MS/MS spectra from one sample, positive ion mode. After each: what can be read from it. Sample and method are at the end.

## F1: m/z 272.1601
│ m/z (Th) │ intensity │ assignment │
│ 127.086 │ 100 │ C6H11N2O+ │
│ 70.066 │ 76 │  │
│ 215.138 │ 52 │ C10H19N2O3+ (loss of C2H3NO) │
│ 155.081 │ 31 │ C7H11N2O2+ │
│ 128.070 │ 9 │ C6H10NO2+ │
│ 216.140 │ 6 │  │
│ 255.135 │ 6 │  │
│ 128.090 │ 6 │  │
│ 209.127 │ 5 │ C11H17N2O2+ (loss of CH5NO2) │
│ 169.131 │ 5 │  │
│ 173.963 │ 4 │  │
│ 173.093 │ 4 │  │
│ 140.069 │ 4 │  │
│ 84.081 │ 3 │  │
│ 137.047 │ 3 │  │
│ 227.098 │ 3 │  │
│ 212.088 │ 3 │  │
│ 248.926 │ 2 │  │
│ 71.070 │ 2 │  │
│ 153.140 │ 2 │  │
│ 156.086 │ 2 │  │
│ 148.074 │ 2 │  │
│ 109.079 │ 2 │  │
│ 125.069 │ 2 │  │
│ 174.081 │ 2 │  │
│ 254.046 │ 2 │  │
│ 147.110 │ 2 │  │
│ 171.112 │ 2 │  │
[M+H]+ of C12H21N3O4; a weak lead is Gly-Pro-Val, CC(C)C(NC(=O)C1CCCN1C(=O)CN)C(=O)O or something close to it. Likely class: Polypeptides. Confidence 0.65. tR 0.5 min.
Possible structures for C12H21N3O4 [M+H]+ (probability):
Gly-Pro-Val, CC(C)C(NC(=O)C1CCCN1C(=O)CN)C(=O)O 0.65
not listed 0.35

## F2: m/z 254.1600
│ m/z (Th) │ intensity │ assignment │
│ 195.111 │ 100 │ C10H15N2O2+ (loss of CH5N3) │
│ 167.117 │ 30 │ C9H15N2O+ (loss of C2H5N3O) │
│ 125.070 │ 22 │ C6H9N2O+ │
│ 98.060 │ 10 │ C5H8NO+ │
│ 254.160 │ 9 │ precursor │
│ 196.114 │ 9 │  │
│ 194.127 │ 5 │ C10H16N3O+ (loss of CH4N2O) │
│ 70.066 │ 4 │  │
│ 122.096 │ 3 │  │
│ 168.121 │ 2 │  │
[M+H]+ of C11H19N5O2; a weak lead is Verpacamide A, NC(N)=NCCCC1NC(=O)C2CCCN2C1=O or something close to it. Confidence 0.68. tR 0.6 min.
Possible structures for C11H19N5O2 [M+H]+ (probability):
Verpacamide A, NC(N)=NCCCC1NC(=O)C2CCCN2C1=O 0.68
not listed 0.32

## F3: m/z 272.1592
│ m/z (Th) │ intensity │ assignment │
│ 127.086 │ 100 │ C6H11N2O+ │
│ 70.066 │ 85 │  │
│ 215.138 │ 67 │ C10H19N2O3+ (loss of C2H3NO) │
│ 155.081 │ 33 │ C7H11N2O2+ │
│ 255.134 │ 12 │ C12H19N2O4+ (loss of NH3) │
│ 216.142 │ 6 │  │
│ 169.134 │ 5 │  │
│ 71.070 │ 5 │  │
│ 173.093 │ 4 │  │
│ 109.075 │ 4 │ C6H9N2+ │
│ 128.090 │ 4 │  │
│ 154.072 │ 4 │  │
│ 126.054 │ 3 │  │
│ 128.072 │ 3 │  │
│ 84.081 │ 3 │  │
│ 197.132 │ 2 │  │
│ 86.095 │ 2 │  │
│ 129.101 │ 2 │  │
│ 114.949 │ 2 │  │
│ 140.081 │ 2 │  │
│ 138.052 │ 2 │  │
│ 72.081 │ 2 │  │
│ 173.958 │ 2 │  │
[M+H]+ of C12H21N3O4; a weak lead is Gly-Pro-Val, CC(C)C(NC(=O)C1CCCN1C(=O)CN)C(=O)O or something close to it. Confidence 0.66. tR 0.6 min.
Possible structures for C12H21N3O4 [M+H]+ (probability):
Gly-Pro-Val, CC(C)C(NC(=O)C1CCCN1C(=O)CN)C(=O)O 0.66
not listed 0.34

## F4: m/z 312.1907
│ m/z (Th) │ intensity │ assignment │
│ 213.123 │ 100 │ C10H17N2O3+ (loss of C5H9NO) │
│ 70.066 │ 23 │ C4H8N+ │
│ 169.131 │ 20 │  │
│ 116.071 │ 18 │ C5H10NO2+ │
│ 214.127 │ 13 │  │
│ 98.061 │ 10 │ C5H8NO+ │
│ 197.128 │ 8 │ C10H17N2O2+ │
│ 152.082 │ 5 │ C7H10N3O+ │
│ 126.054 │ 3 │  │
│ 180.910 │ 3 │  │
│ 117.079 │ 3 │  │
│ 136.109 │ 3 │  │
│ 156.079 │ 3 │  │
│ 71.070 │ 3 │  │
│ 215.129 │ 3 │  │
│ 192.960 │ 3 │  │
│ 210.970 │ 3 │  │
│ 110.071 │ 2 │  │
│ 219.068 │ 2 │  │
│ 170.141 │ 2 │  │
│ 229.111 │ 2 │  │
│ 239.093 │ 2 │  │
│ 109.061 │ 2 │  │
│ 72.080 │ 2 │  │
│ 139.111 │ 2 │  │
│ 141.140 │ 2 │  │
│ 243.109 │ 2 │  │
[M+H]+ of C15H25N3O4; a weak lead is Val-pro-pro, CC(C)C(N)C(=O)N1CCCC1C(=O)N1CCCC1C(=O)O or something close to it. This scan alone may not settle the call. Confidence 0.69. tR 0.7 min.
Possible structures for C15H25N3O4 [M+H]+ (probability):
Val-pro-pro, CC(C)C(N)C(=O)N1CCCC1C(=O)N1CCCC1C(=O)O 0.40
CCCC(N)C(=O)N1CCCC1C(=O)N1CCCC1C(=O)O (in silico) 0.04
not listed 0.56

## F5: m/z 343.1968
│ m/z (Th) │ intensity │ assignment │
│ 244.128 │ 100 │ C10H18N3O4+ (loss of C5H9NO) │
│ 147.076 │ 66 │ C5H11N2O3+ │
│ 130.050 │ 36 │ C5H8NO3+ │
│ 70.066 │ 31 │  │
│ 230.113 │ 30 │ C9H16N3O4+ │
│ 181.094 │ 21 │  │
│ 227.099 │ 19 │  │
│ 213.086 │ 16 │ C9H13N2O4+ │
│ 215.139 │ 16 │  │
│ 136.061 │ 13 │ C4H10NO4+ │
│ 115.086 │ 11 │ C5H11N2O+ │
│ 84.045 │ 9 │ C4H6NO+ │
│ 199.106 │ 8 │ C9H15N2O3+ │
│ 169.134 │ 7 │ C9H17N2O+ │
│ 231.120 │ 6 │  │
│ 133.057 │ 6 │  │
│ 102.055 │ 6 │ C4H8NO2+ │
│ 197.126 │ 6 │  │
│ 226.118 │ 6 │ C10H16N3O3+ │
│ 245.122 │ 5 │  │
│ 203.085 │ 5 │  │
│ 129.100 │ 5 │  │
│ 101.069 │ 4 │  │
│ 116.071 │ 4 │ C5H10NO2+ │
│ 209.093 │ 4 │  │
│ 125.075 │ 4 │  │
│ 247.035 │ 4 │  │
│ 162.075 │ 4 │  │
│ 201.121 │ 4 │  │
│ 229.119 │ 4 │  │
│ 141.144 │ 4 │  │
│ 265.029 │ 4 │  │
│ 127.086 │ 3 │  │
│ 308.125 │ 3 │  │
│ 148.080 │ 3 │  │
│ 118.088 │ 3 │  │
Likely formula C15H26N4O5 ([M+H]+, ion C15H27N4O5+). Confidence 0.90. tR 0.7 min.
Possible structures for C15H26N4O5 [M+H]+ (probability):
Val-Pro-Gln, CC(C)C(N)C(=O)N1CCCC1C(=O)NC(CCC(N)=O)C(=O)O 0.48
not listed 0.52

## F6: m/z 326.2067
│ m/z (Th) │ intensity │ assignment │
│ 213.123 │ 100 │ C10H17N2O3+ │
│ 116.071 │ 25 │  │
│ 70.066 │ 23 │  │
│ 264.120 │ 10 │  │
│ 86.097 │ 9 │ C5H12N+ │
│ 214.125 │ 8 │  │
│ 120.080 │ 7 │ C8H10N+ │
│ 183.148 │ 6 │ C10H19N2O+ │
│ 228.101 │ 4 │  │
│ 230.112 │ 4 │ C9H16N3O4+ (loss of C7H12) │
│ 156.076 │ 3 │  │
│ 247.122 │ 3 │  │
│ 206.932 │ 3 │  │
│ 144.085 │ 3 │  │
│ 98.975 │ 3 │  │
│ 198.090 │ 3 │  │
│ 207.025 │ 3 │  │
│ 84.080 │ 3 │  │
│ 211.142 │ 3 │  │
│ 149.056 │ 3 │  │
│ 286.038 │ 3 │  │
│ 210.079 │ 3 │  │
│ 166.087 │ 3 │  │
│ 91.056 │ 2 │  │
│ 195.112 │ 2 │  │
│ 82.051 │ 2 │  │
│ 285.081 │ 2 │  │
│ 203.056 │ 2 │  │
│ 146.096 │ 2 │  │
│ 246.116 │ 2 │  │
│ 132.092 │ 2 │  │
│ 98.062 │ 2 │  │
│ 127.049 │ 2 │  │
Likely formula C16H27N3O4 ([M+H]+, ion C16H28N3O4+). This scan alone may not settle the call. Confidence 0.79. tR 0.7 min.
Possible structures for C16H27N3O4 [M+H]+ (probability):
Ile-Pro-Pro, CCC(C)C(N)C(=O)N1CCCC1C(=O)N1CCCC1C(=O)O 0.32
Leu-Pro-Pro, CC(C)CC(N)C(=O)N1CCCC1C(=O)N1CCCC1C(=O)O 0.27
not listed 0.41

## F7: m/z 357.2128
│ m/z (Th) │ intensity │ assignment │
│ 244.129 │ 100 │ C10H18N3O4+ │
│ 147.076 │ 72 │ C5H11N2O3+ │
│ 130.049 │ 32 │ C5H8NO3+ │
│ 70.066 │ 21 │  │
│ 227.102 │ 18 │ C10H15N2O4+ │
│ 86.098 │ 16 │  │
│ 116.071 │ 14 │ C5H10NO2+ │
│ 245.132 │ 14 │  │
│ 183.149 │ 9 │ C10H19N2O+ │
│ 357.213 │ 9 │ precursor │
│ 226.119 │ 8 │  │
│ 244.164 │ 8 │ C11H22N3O3+ │
│ 101.071 │ 7 │ C4H9N2O+ │
│ 211.143 │ 6 │ C11H19N2O2+ │
│ 141.103 │ 6 │ C7H13N2O+ │
│ 209.087 │ 4 │ C5H13N4O5+ │
│ 148.080 │ 4 │  │
│ 147.117 │ 4 │  │
│ 132.081 │ 3 │  │
│ 84.046 │ 3 │  │
│ 209.057 │ 3 │  │
│ 152.097 │ 3 │  │
│ 87.101 │ 3 │  │
│ 217.078 │ 3 │  │
│ 181.096 │ 3 │  │
│ 297.944 │ 3 │  │
│ 200.112 │ 3 │  │
│ 297.103 │ 3 │  │
│ 117.074 │ 2 │  │
│ 126.056 │ 2 │  │
│ 157.059 │ 2 │  │
│ 180.113 │ 2 │  │
│ 135.033 │ 2 │  │
│ 184.952 │ 2 │  │
│ 162.091 │ 2 │  │
│ 141.067 │ 2 │  │
[M+H]+ of C16H28N4O5; a weak lead is Ile-Pro-Gln, CCC(C)C(N)C(=O)N1CCCC1C(=O)NC(CCC(N)=O)C(=O)O or something close to it. Confidence 0.52. tR 0.7 min.
Possible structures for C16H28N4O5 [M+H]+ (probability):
Ile-Pro-Gln, CCC(C)C(N)C(=O)N1CCCC1C(=O)NC(CCC(N)=O)C(=O)O 0.38
Leu-Pro-Gln, CC(C)CC(N)C(=O)N1CCCC1C(=O)NC(CCC(N)=O)C(=O)O 0.20
not listed 0.42

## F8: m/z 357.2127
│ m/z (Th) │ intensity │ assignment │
│ 244.129 │ 100 │ C10H18N3O4+ │
│ 147.076 │ 61 │ C5H11N2O3+ │
│ 130.049 │ 20 │ C5H8NO3+ │
│ 70.066 │ 17 │  │
│ 245.133 │ 14 │  │
│ 227.104 │ 12 │ C13H13N3O+• │
│ 86.097 │ 9 │  │
│ 181.096 │ 6 │ C9H13N2O2+ │
│ 183.150 │ 5 │  │
│ 129.102 │ 5 │ C6H13N2O+ │
│ 116.071 │ 5 │  │
│ 147.112 │ 4 │ C6H15N2O2+ │
│ 141.103 │ 4 │  │
│ 357.214 │ 4 │ precursor │
│ 148.077 │ 3 │  │
│ 198.120 │ 3 │  │
│ 226.160 │ 3 │  │
│ 181.061 │ 3 │  │
│ 211.143 │ 3 │  │
│ 84.079 │ 3 │  │
│ 131.052 │ 3 │  │
│ 85.033 │ 2 │  │
│ 254.072 │ 2 │  │
│ 246.119 │ 2 │  │
│ 201.026 │ 2 │  │
[M+H]+ of C16H28N4O5; a weak lead is Ile-Pro-Gln, CCC(C)C(N)C(=O)N1CCCC1C(=O)NC(CCC(N)=O)C(=O)O or something close to it. Confidence 0.52. tR 0.7 min.
Possible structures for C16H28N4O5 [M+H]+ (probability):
Ile-Pro-Gln, CCC(C)C(N)C(=O)N1CCCC1C(=O)NC(CCC(N)=O)C(=O)O 0.38
Leu-Pro-Gln, CC(C)CC(N)C(=O)N1CCCC1C(=O)NC(CCC(N)=O)C(=O)O 0.20
not listed 0.42

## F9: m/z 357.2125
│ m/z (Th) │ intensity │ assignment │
│ 244.129 │ 100 │ C10H18N3O4+ │
│ 147.076 │ 58 │ C5H11N2O3+ │
│ 130.050 │ 15 │ C5H8NO3+ │
│ 70.066 │ 14 │ C4H8N+ │
│ 245.132 │ 9 │  │
│ 183.150 │ 9 │  │
│ 227.103 │ 9 │ C10H15N2O4+ │
│ 211.144 │ 5 │ C11H19N2O2+ │
│ 101.072 │ 5 │  │
│ 148.077 │ 5 │  │
│ 86.098 │ 5 │  │
│ 130.084 │ 4 │  │
│ 244.164 │ 4 │  │
│ 98.062 │ 4 │  │
│ 129.101 │ 3 │  │
│ 169.096 │ 3 │  │
│ 226.118 │ 3 │  │
│ 228.104 │ 3 │  │
│ 110.071 │ 2 │  │
│ 113.107 │ 2 │  │
│ 209.092 │ 2 │  │
│ 84.044 │ 2 │  │
│ 256.964 │ 2 │  │
│ 211.052 │ 2 │  │
│ 137.066 │ 2 │  │
│ 184.133 │ 2 │  │
│ 229.154 │ 2 │  │
[M+H]+ of C16H28N4O5; a weak lead is Ile-Pro-Gln, CCC(C)C(N)C(=O)N1CCCC1C(=O)NC(CCC(N)=O)C(=O)O or something close to it. Confidence 0.53. tR 0.7 min.
Possible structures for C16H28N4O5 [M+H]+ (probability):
Ile-Pro-Gln, CCC(C)C(N)C(=O)N1CCCC1C(=O)NC(CCC(N)=O)C(=O)O 0.38
Leu-Pro-Gln, CC(C)CC(N)C(=O)N1CCCC1C(=O)NC(CCC(N)=O)C(=O)O 0.20
not listed 0.42

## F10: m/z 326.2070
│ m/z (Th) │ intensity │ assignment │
│ 213.122 │ 100 │ C10H17N2O3+ │
│ 116.071 │ 24 │  │
│ 214.126 │ 22 │  │
│ 70.066 │ 21 │ C4H8N+ │
│ 120.080 │ 12 │ C8H10N+ │
│ 183.152 │ 10 │  │
│ 98.064 │ 6 │  │
│ 211.143 │ 6 │ C11H19N2O2+ │
│ 129.101 │ 5 │ C6H13N2O+ │
│ 264.122 │ 5 │  │
│ 292.118 │ 5 │  │
│ 225.126 │ 4 │  │
│ 110.072 │ 4 │  │
│ 195.114 │ 4 │  │
│ 203.067 │ 3 │  │
│ 267.064 │ 3 │  │
│ 144.089 │ 3 │  │
│ 238.121 │ 3 │  │
│ 104.057 │ 3 │  │
│ 107.052 │ 3 │  │
│ 161.069 │ 3 │  │
│ 141.104 │ 3 │  │
│ 86.096 │ 3 │  │
│ 89.069 │ 3 │  │
│ 127.088 │ 3 │  │
│ 174.090 │ 3 │  │
│ 109.100 │ 3 │  │
│ 132.081 │ 3 │  │
│ 91.054 │ 3 │  │
│ 171.112 │ 3 │  │
│ 229.958 │ 3 │  │
│ 199.111 │ 3 │  │
│ 235.122 │ 3 │  │
│ 136.060 │ 3 │  │
│ 167.091 │ 2 │  │
│ 164.921 │ 2 │  │
Likely formula C16H27N3O4 ([M+H]+, ion C16H28N3O4+). This scan alone may not settle the call. Confidence 0.84. tR 0.8 min.
Possible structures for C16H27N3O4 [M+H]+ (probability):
Ile-Pro-Pro, CCC(C)C(N)C(=O)N1CCCC1C(=O)N1CCCC1C(=O)O 0.29
Leu-Pro-Pro, CC(C)CC(N)C(=O)N1CCCC1C(=O)N1CCCC1C(=O)O 0.29
not listed 0.42

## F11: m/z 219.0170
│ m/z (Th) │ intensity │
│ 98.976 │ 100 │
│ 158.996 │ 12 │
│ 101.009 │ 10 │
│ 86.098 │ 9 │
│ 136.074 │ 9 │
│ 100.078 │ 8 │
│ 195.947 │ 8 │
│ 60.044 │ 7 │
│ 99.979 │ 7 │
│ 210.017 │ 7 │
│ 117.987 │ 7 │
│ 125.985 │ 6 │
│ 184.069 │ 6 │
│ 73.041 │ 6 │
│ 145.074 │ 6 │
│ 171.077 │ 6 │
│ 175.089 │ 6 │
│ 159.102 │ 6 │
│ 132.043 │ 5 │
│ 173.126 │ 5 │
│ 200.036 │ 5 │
Likely inorganic or metal-containing ion. This scan alone may not settle the call. Confidence 0.78. tR 0.8 min.

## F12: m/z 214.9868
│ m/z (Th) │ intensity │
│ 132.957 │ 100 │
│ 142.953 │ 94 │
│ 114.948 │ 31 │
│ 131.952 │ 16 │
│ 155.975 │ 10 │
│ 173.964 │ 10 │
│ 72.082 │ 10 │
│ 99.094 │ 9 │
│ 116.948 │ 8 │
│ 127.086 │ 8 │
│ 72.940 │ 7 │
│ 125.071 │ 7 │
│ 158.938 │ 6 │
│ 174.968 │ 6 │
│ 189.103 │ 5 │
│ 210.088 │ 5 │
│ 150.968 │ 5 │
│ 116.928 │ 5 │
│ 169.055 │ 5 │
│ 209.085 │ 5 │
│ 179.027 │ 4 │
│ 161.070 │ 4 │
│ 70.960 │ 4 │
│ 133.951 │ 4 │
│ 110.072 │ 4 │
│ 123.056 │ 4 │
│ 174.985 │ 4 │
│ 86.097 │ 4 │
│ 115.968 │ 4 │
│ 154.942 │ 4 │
Likely inorganic or metal-containing ion. Confidence 0.80. tR 0.8 min.

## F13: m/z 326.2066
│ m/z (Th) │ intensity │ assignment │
│ 213.122 │ 100 │ C10H17N2O3+ │
│ 86.097 │ 14 │ C5H12N+ │
│ 214.126 │ 14 │  │
│ 70.066 │ 14 │  │
│ 116.071 │ 11 │ C5H10NO2+ │
│ 183.150 │ 7 │  │
│ 264.119 │ 6 │  │
│ 166.087 │ 4 │  │
│ 99.063 │ 4 │  │
│ 169.108 │ 3 │  │
│ 310.133 │ 3 │  │
│ 181.097 │ 3 │  │
│ 120.082 │ 3 │  │
│ 126.057 │ 3 │  │
│ 98.060 │ 3 │  │
│ 70.028 │ 3 │  │
│ 127.046 │ 3 │  │
│ 195.115 │ 3 │  │
│ 161.074 │ 3 │  │
│ 292.117 │ 3 │  │
│ 201.123 │ 3 │  │
│ 68.052 │ 2 │  │
│ 162.087 │ 2 │  │
│ 136.075 │ 2 │  │
│ 244.119 │ 2 │  │
│ 69.071 │ 2 │  │
│ 122.046 │ 2 │  │
│ 129.107 │ 2 │  │
│ 132.079 │ 2 │  │
│ 211.142 │ 2 │  │
Likely formula C16H27N3O4 ([M+H]+, ion C16H28N3O4+). This scan alone may not settle the call. Confidence 0.84. tR 0.8 min.
Possible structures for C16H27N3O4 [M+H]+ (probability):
Ile-Pro-Pro, CCC(C)C(N)C(=O)N1CCCC1C(=O)N1CCCC1C(=O)O 0.30
Leu-Pro-Pro, CC(C)CC(N)C(=O)N1CCCC1C(=O)N1CCCC1C(=O)O 0.25
Pro-Ile-Pro, CCC(C)C(NC(=O)C1CCCN1)C(=O)N1CCCC1C(=O)O 0.03
not listed 0.42

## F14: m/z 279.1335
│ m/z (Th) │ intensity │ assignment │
│ 136.075 │ 100 │ C8H10NO+ │
│ 98.976 │ 76 │  │
│ 116.071 │ 25 │ C5H10NO2+ │
│ 119.048 │ 25 │ C8H7O+ │
│ 91.054 │ 14 │ C7H7+ │
│ 186.031 │ 14 │ C11H6O3+• │
│ 124.087 │ 10 │  │
│ 158.994 │ 10 │  │
│ 108.044 │ 9 │ C6H6NO+ │
│ 116.987 │ 8 │  │
│ 117.073 │ 7 │  │
│ 137.080 │ 7 │  │
│ 121.063 │ 6 │  │
│ 84.047 │ 6 │  │
│ 176.988 │ 6 │  │
│ 129.102 │ 6 │ C6H13N2O+ │
│ 81.038 │ 6 │  │
│ 156.010 │ 5 │  │
│ 160.990 │ 5 │  │
│ 82.064 │ 4 │ C5H8N+ │
│ 92.050 │ 4 │ C6H6N+ │
│ 182.081 │ 4 │ C9H12NO3+ (loss of C5H7NO) │
│ 114.057 │ 4 │  │
│ 106.077 │ 4 │  │
│ 123.090 │ 4 │  │
│ 138.180 │ 3 │  │
│ 167.118 │ 3 │  │
│ 231.082 │ 3 │  │
│ 130.048 │ 3 │  │
│ 146.062 │ 3 │  │
│ 70.067 │ 3 │  │
│ 93.051 │ 3 │  │
│ 173.997 │ 3 │  │
│ 191.081 │ 3 │  │
│ 121.087 │ 3 │  │
│ 159.997 │ 3 │  │
[M+H]+ of C14H18N2O4; a weak lead is tyrosyl-proline, NC(Cc1ccc(O)cc1)C(=O)N1CCCC1C(=O)O or something close to it. Confidence 0.66. tR 0.8 min.
Possible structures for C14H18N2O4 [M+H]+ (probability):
tyrosyl-proline, NC(Cc1ccc(O)cc1)C(=O)N1CCCC1C(=O)O 0.66
not listed 0.34

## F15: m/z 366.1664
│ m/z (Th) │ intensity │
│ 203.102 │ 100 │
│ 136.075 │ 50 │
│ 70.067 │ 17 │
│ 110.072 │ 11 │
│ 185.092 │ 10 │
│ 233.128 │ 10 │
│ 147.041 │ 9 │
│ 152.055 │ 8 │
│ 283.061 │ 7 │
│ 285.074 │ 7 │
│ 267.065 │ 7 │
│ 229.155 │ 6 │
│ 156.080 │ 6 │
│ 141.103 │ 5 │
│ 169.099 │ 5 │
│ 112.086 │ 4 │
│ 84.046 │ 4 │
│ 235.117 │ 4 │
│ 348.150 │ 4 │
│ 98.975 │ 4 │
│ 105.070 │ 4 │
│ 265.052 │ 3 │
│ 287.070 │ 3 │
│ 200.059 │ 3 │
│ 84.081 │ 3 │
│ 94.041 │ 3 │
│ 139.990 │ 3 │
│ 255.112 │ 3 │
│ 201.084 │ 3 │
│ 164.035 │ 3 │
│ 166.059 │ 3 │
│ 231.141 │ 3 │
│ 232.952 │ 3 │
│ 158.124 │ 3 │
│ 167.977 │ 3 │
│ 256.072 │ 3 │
Best ion formula, uncertain: C20H25NNaO4+. Much of the strong signal is not assigned to this ion. tR 0.8 min.

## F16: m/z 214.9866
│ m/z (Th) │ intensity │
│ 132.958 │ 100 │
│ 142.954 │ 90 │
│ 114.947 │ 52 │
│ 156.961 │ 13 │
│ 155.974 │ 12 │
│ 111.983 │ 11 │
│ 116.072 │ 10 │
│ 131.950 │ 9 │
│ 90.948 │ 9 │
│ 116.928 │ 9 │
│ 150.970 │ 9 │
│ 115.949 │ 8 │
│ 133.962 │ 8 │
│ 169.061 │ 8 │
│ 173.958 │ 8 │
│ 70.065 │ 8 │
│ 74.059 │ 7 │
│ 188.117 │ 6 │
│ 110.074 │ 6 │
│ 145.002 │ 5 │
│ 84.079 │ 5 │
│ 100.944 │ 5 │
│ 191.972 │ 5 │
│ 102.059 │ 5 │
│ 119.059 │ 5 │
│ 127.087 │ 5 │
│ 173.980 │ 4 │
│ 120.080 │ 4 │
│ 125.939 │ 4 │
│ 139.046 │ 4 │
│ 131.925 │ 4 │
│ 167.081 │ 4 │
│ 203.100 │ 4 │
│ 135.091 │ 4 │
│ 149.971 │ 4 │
Likely inorganic or metal-containing ion. Confidence 0.80. tR 0.8 min.

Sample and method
Organism: Pseudomonas aeruginosa
Mass spectrometer: impact
Time: 72 h
Setting: static 24-well plate, 37 C
Strain: PAO1
Medium: LB
Title: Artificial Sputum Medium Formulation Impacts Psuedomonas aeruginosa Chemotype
